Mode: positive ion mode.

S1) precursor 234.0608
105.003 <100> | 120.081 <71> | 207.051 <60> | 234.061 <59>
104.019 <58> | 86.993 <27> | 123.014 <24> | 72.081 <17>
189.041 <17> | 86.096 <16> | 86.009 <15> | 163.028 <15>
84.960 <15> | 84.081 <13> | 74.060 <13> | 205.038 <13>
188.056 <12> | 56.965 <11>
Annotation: Mass differences fit CH2O2 to 188.056. Fragments with one fitting formula: 74.060 C3H8NO+, 72.081 C4H10N+. No formula scored well. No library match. RT 0.4 min.

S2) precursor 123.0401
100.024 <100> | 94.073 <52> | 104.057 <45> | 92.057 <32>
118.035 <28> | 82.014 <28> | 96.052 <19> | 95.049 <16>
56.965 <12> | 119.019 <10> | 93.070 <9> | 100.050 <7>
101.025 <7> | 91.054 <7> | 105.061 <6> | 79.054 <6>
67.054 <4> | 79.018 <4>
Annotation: Probably not a sample metabolite as such: magnesium adduct ion, MgC4H7N2O+. This scan alone may not settle the call. RT 0.5 min.

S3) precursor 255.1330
255.133 <100> (precursor) | 169.097 <29> (C8H13N2O2+ (loss of C4H6O2)) | 155.081 <12> (C7H11N2O2+) | 121.065 <9> (C8H9O+)
87.044 <8> (C4H7O2+) | 183.112 <3> (C9H15N2O2+ (loss of C3H4O2)) | 72.081 <3> (C4H10N+) | 89.060 <2> (C4H9O2+)
195.112 <2> (C10H15N2O2+ (loss of C2H4O2)) | 86.096 <2> (C5H12N+) | 236.128 <2> | 101.060 <2> (C5H9O2+)
123.091 <2> (C7H11N2+) | 210.112 <2> (C11H16NO3+ (loss of CH3NO)) | 103.039 <2> (C4H7O3+) | 55.055 <2> (C4H7+)
97.076 <1> (C5H9N2+) | 170.101 <1>
Annotation: Best ion formula, uncertain: C12H19N2O4+. This scan alone may not settle the call. RT 0.5 min.
Chance of each structure for C12H18N2O4 [M+H]+: 0.12 Pyridosine, Cc1cc(=O)c(O)cn1CCCCC(N)C(=O)O; 0.03 Furosine, NC(CCCCNCC(=O)c1ccco1)C(=O)O; 0.03 Cc1c(O)c(=O)ccn1CCCCC(N)C(=O)O; 0.82 other

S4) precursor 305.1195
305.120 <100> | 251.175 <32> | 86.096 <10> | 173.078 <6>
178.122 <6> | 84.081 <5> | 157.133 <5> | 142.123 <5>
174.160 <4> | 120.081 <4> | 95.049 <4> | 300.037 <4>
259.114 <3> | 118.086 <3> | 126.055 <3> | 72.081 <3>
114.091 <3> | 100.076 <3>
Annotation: Mass differences fit CH2O2 to 259.114, C5H8O4 to 173.078. Fragments with one fitting formula: 100.076 C5H10NO+, 95.049 C6H7O+, 86.096 C5H12N+, 84.081 C5H10N+, 72.081 C4H10N+. Often a marker: 86.096 (leucine or isoleucine immonium), 84.081 (lysine or pipecolate immonium); isomers are possible. No formula scored well. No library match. RT 0.5 min.

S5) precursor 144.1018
84.960 <100> | 100.076 <94> (C5H10NO+ (loss of C2H4O)) | 144.102 <74> (precursor) | 86.096 <56> (C5H12N+ (loss of C2H2O2))
72.081 <45> (C4H10N+ (loss of C3H4O2)) | 99.044 <42> (C5H7O2+ (loss of C2H7N)) | 101.060 <42> (C5H9O2+ (loss of C2H5N)) | 126.091 <42> (C7H12NO+ (loss of H2O))
128.107 <40> | 98.096 <36> (C6H12N+ (loss of CH2O2)) | 70.065 <28> (C4H8N+ (loss of C3H6O2)) | 114.091 <26> (C6H12NO+ (loss of CH2O))
102.970 <23> | 72.045 <19> (C3H6NO+ (loss of C4H8O)) | 71.049 <12> (C4H7O+ (loss of C3H7NO)) | 82.065 <12> (C5H8N+ (loss of C2H6O2))
108.081 <12> (C7H10N+ (loss of 2 H2O)) | 83.049 <11> (C5H7O+ (loss of C2H7NO))
Annotation: Ion formula C7H14NO2+; adduct and structure open. RT 0.5 min.

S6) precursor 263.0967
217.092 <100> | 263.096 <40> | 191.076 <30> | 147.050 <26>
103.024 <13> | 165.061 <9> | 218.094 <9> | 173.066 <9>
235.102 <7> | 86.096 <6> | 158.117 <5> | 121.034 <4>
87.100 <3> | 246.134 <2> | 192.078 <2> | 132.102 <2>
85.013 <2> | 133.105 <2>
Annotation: Mass differences fit CH2O2 to 217.092. No formula scored well. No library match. RT 0.5 min.

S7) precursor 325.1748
100.076 <100> (C5H10NO+) | 120.081 <56> (C8H10N+) | 166.086 <39> (C9H12NO2+) | 160.097 <21> (C7H14NO3+)
86.096 <10> (C5H12N+) | 195.123 <9> (C8H19O5+) | 142.086 <9> (C7H12NO2+) | 132.102 <8> (C6H14NO2+)
89.060 <8> (C4H9O2+) | 133.086 <3> | 118.086 <3> | 131.118 <3>
72.081 <3> | 86.060 <2> | 281.185 <2> | 197.128 <2>
101.079 <2> | 121.084 <2>
Annotation: Ion C16H25N2O5+, likely [M+H]+ of C16H24N2O5; structure open. This scan alone may not settle the call. RT 0.5 min.

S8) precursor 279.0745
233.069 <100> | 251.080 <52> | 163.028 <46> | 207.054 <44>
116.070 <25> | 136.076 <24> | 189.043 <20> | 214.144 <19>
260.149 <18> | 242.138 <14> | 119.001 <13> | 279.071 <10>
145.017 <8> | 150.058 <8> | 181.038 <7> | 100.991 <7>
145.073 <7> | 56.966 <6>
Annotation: Mass differences fit CO to 251.080, CH2O2 to 233.069. Fragments with one fitting formula: 136.076 C8H10NO+, 116.070 C5H10NO2+. Often a marker: 136.076 (tyrosine immonium); isomers are possible. No formula scored well. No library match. RT 0.5 min.

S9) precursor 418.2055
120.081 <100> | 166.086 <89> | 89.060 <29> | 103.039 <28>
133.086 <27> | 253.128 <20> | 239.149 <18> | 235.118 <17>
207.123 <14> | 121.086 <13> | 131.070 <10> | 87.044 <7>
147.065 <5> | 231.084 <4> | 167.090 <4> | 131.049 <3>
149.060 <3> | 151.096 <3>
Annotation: Formula candidates: C19H32NO9+, score 0.55. Top candidate: [M+NH4]+ of C19H28O9. Under C19H32NO9+: fragments: 253.128 C10H21O7+, 239.149 C10H23O6+, 235.118 C10H19O6+, 207.123 C9H19O5+, 166.086 C9H12NO2+, 147.065 C6H11O4+, 131.070 C6H11O3+, 103.039 C4H7O3+, 89.060 C4H9O2+, 87.044 C4H7O2+. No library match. RT 0.5 min.

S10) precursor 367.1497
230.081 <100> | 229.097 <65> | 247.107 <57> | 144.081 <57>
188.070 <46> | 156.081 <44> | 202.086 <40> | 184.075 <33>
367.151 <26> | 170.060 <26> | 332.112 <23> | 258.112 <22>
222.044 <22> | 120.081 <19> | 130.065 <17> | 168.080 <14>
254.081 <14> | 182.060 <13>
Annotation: Mass differences fit H2O + NH3 to 332.112. Formula candidates: C17H23N2O7+, score 0.91. Top candidate: [M+H]+ of C17H22N2O7. Under C17H23N2O7+: peaks explained: 332.112 C17H18NO6+, 258.112 C15H16NO3+, 254.081 C15H12NO3+, 247.107 C13H15N2O3+, 230.081 C13H12NO3+, 229.097 C13H13N2O2+, 202.086 C12H12NO2+, 188.070 C11H10NO2+, 184.075 C12H10NO+, 182.060 C12H8NO+, 170.060 C11H8NO+, 168.080 C12H10N+, 156.081 C11H10N+, 144.081 C10H10N+, 130.065 C9H8N+, 120.081 C8H10N+. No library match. RT 0.5 min.

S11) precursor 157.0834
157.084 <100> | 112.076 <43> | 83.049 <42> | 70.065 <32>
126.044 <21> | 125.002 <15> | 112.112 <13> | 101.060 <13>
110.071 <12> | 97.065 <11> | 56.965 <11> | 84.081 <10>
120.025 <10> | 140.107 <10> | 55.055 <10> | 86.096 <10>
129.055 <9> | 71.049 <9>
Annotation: Fragments with one fitting formula: 112.076 C6H10NO+, 110.071 C5H8N3+, 101.060 C5H9O2+, 84.081 C5H10N+, 83.049 C5H7O+. Often a marker: 110.071 (histidine immonium), 84.081 (lysine or pipecolate immonium); isomers are possible. No formula scored well. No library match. RT 0.5 min.

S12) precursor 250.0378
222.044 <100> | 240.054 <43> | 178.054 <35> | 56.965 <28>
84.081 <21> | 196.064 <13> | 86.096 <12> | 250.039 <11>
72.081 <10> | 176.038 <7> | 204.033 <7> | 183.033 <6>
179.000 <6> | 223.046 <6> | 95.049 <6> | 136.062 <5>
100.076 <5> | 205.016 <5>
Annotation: Probably not a sample metabolite as such: calcium adduct ion, CaC10H12NO4+. This scan alone may not settle the call. RT 0.5 min.

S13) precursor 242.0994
242.100 <100> (precursor) | 112.037 <10> (C3H7NNaO2+) | 224.089 <9> (C9H15NNaO4+ (loss of H2O)) | 153.052 <8> (C6H10NaO3+ (loss of C3H7NO2))
89.060 <5> (C4H9O2+) | 196.126 <5> | 141.102 <4> | 84.081 <3> (C5H10N+)
87.044 <3> (C4H7O2+) | 90.063 <2> | 175.096 <2> (C8H15O4+ (loss of CH2NNaO)) | 123.091 <2>
197.128 <2> | 195.124 <2> | 133.086 <2> | 86.096 <1> (C5H12N+)
161.065 <1> | 200.076 <1>
Annotation: Tentatively pantothenic acid, CC(C)(CO)C(O)C(=O)NCCC(=O)O (C9H17NO5, [M+Na]+). RT 0.6 min.
Chance of each structure for C9H17NO5 [M+Na]+: 0.58 pantothenic acid, CC(C)(CO)C(O)C(=O)NCCC(=O)O; 0.42 other

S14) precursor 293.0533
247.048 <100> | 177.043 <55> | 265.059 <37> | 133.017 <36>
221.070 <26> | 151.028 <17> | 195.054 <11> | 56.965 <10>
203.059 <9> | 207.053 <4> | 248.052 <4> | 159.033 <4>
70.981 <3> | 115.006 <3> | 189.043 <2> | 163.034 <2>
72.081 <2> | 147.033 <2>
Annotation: Probably not a sample metabolite as such: calcium adduct ion, CaC9H17O8+. RT 0.6 min.

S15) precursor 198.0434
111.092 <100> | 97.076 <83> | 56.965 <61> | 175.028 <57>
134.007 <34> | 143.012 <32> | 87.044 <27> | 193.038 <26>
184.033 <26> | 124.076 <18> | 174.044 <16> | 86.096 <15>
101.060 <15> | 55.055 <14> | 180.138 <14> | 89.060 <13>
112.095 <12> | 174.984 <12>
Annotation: Fragments with one fitting formula: 101.060 C5H9O2+, 97.076 C5H9N2+, 89.060 C4H9O2+, 87.044 C4H7O2+, 55.055 C4H7+. No formula scored well. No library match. RT 0.6 min.

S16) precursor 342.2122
104.070 <100> | 103.123 <61> | 86.096 <56> | 103.039 <55> (C4H7O3+)
87.044 <44> (C4H7O2+) | 89.060 <43> (C4H9O2+) | 133.086 <32> | 297.154 <27> (C12H25O8+ (loss of C2H7N))
178.086 <16> (C10H12NO2+) | 131.070 <13> (C6H11O3+) | 86.060 <12> | 177.112 <11> (C8H17O4+)
182.079 <11> | 215.021 <9> | 175.096 <8> (C8H15O4+) | 70.065 <8>
197.128 <7> | 72.081 <7>
Annotation: Best ion formula, uncertain: C14H32NO8+. RT 0.6 min.

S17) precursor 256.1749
89.060 <100> (C4H9O2+) | 133.086 <60> | 239.149 <49> (C10H23O6+ (loss of NH3)) | 177.112 <7> (C8H17O4+ (loss of C2H9NO2))
151.096 <5> (C6H15O4+) | 195.123 <3> | 240.152 <2> | 134.089 <2>
90.063 <2> | 87.044 <2> | 107.070 <1>
Annotation: [M+NH4]+ of C10H22O6; probably pentaethylene glycol, OCCOCCOCCOCCOCCO or a near isomer. Likely class: Organooxygen compounds. RT 0.6 min.
Chance of each structure for C10H22O6 [M+NH4]+: 0.46 pentaethylene glycol, OCCOCCOCCOCCOCCO; 0.54 other

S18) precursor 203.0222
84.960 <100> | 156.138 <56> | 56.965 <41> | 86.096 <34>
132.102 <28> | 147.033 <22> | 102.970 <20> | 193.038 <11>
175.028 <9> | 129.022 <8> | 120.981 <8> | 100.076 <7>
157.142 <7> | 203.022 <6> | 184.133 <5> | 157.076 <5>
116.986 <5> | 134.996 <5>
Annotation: Probably not a sample metabolite as such: calcium adduct ion, CaC6H11O5+. RT 0.6 min.

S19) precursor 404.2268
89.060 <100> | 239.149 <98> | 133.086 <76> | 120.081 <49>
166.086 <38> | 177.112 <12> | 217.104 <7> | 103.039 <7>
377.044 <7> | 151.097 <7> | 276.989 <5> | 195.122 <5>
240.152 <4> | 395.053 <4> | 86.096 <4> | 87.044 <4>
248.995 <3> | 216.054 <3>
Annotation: Formula candidates: C19H34NO8+, score 0.60. Top candidate: [M+NH4]+ of C19H30O8. Under C19H34NO8+: main product ions: 239.149 C10H23O6+, 195.122 C8H19O5+, 177.112 C8H17O4+, 166.086 C9H12NO2+, 151.097 C6H15O4+, 103.039 C4H7O3+, 89.060 C4H9O2+. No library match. RT 0.6 min.

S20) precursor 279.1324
116.070 <100> (C5H10NO2+) | 136.076 <94> (C8H10NO+) | 233.069 <18> | 70.065 <17> (C4H8N+)
260.148 <16> | 279.133 <15> (precursor) | 214.143 <12> | 251.080 <10>
207.054 <9> | 242.138 <9> | 163.028 <8> | 121.065 <6> (C8H9O+)
119.049 <5> (C8H7O+) | 239.016 <5> | 86.096 <5> (C5H12N+) | 91.054 <5> (C7H7+)
145.073 <5> | 262.106 <4>
Annotation: [M+H]+ of C14H18N2O4; probably tyrosyl-proline, NC(Cc1ccc(O)cc1)C(=O)N1CCCC1C(=O)O or a near isomer. Likely class: Carboxylic acids and derivatives. RT 0.6 min.
Chance of each structure for C14H18N2O4 [M+H]+: 0.75 tyrosyl-proline, NC(Cc1ccc(O)cc1)C(=O)N1CCCC1C(=O)O; 0.25 other

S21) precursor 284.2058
239.149 <100> (C10H23O6+ (loss of C2H7N)) | 89.060 <83> (C4H9O2+) | 133.086 <66> | 266.138 <29>
121.065 <22> (C8H9O+) | 177.112 <10> | 151.096 <5> (C6H15O4+) | 240.152 <5>
195.122 <4> (C8H19O5+ (loss of C4H11NO)) | 146.081 <4> | 267.142 <3> | 134.089 <2>
90.063 <2> | 107.070 <1> | 87.044 <1> | 150.091 <1>
284.205 <1> (precursor)
Annotation: Ion C12H30NO6+, likely [M+NH4]+ of C12H26O6; structure open. Likely class: Organooxygen compounds. This scan alone may not settle the call. RT 0.6 min.
Chance of each structure for C12H26O6 [M+NH4]+: 0.44 3,6,9,12,15-Pentaoxaheptadecan-1-ol, CCOCCOCCOCCOCCOCCO; 0.56 other

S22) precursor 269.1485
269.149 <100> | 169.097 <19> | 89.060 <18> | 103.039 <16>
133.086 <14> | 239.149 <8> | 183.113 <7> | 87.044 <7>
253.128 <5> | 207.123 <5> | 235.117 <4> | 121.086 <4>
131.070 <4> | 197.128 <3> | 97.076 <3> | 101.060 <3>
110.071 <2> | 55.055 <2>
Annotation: Formula candidates: C13H21N2O4+, score 0.76. Top candidate: [M+H]+ of C13H20N2O4. Under C13H21N2O4+: fragments: 197.128 C10H17N2O2+, 183.113 C9H15N2O2+, 169.097 C8H13N2O2+, 131.070 C6H11O3+, 121.086 C5H13O3+, 103.039 C4H7O3+, 101.060 C5H9O2+, 97.076 C5H9N2+, 89.060 C4H9O2+, 87.044 C4H7O2+, 55.055 C4H7+. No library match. RT 0.6 min.

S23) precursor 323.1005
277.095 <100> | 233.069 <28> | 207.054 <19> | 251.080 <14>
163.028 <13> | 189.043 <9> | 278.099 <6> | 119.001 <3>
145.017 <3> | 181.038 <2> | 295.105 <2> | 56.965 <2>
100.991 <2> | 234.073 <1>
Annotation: Likely metal adduct ion. RT 0.6 min.

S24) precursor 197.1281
197.128 <100> (precursor) | 111.092 <43> (C6H11N2+ (loss of C4H6O2)) | 87.044 <11> (C4H7O2+) | 56.965 <11>
175.028 <9> | 97.076 <9> (C5H9N2+) | 134.006 <6> | 143.012 <5>
184.033 <5> | 193.038 <4> | 124.076 <4> (C7H10NO+ (loss of C3H7NO)) | 180.138 <4>
150.055 <4> | 140.045 <3> | 192.054 <3> | 86.096 <3> (C5H12N+)
174.984 <3> | 153.102 <3> (C8H13N2O+ (loss of C2H4O))
Annotation: Best ion formula, uncertain: C10H17N2O2+. RT 0.6 min.

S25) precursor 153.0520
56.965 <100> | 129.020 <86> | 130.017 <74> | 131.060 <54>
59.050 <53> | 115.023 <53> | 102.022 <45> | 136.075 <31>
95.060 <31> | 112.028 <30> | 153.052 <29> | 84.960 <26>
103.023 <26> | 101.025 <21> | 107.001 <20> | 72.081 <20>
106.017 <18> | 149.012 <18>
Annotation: Fragments with one fitting formula: 95.060 C5H7N2+, 59.050 C3H7O+. No formula scored well. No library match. RT 0.6 min.

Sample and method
Organism: Homo sapiens
Acquired on: Q Exactive
Study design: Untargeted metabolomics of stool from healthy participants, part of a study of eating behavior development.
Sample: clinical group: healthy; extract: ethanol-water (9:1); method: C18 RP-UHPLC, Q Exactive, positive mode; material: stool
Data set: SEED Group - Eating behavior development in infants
Keywords: Metabolomics
Accession: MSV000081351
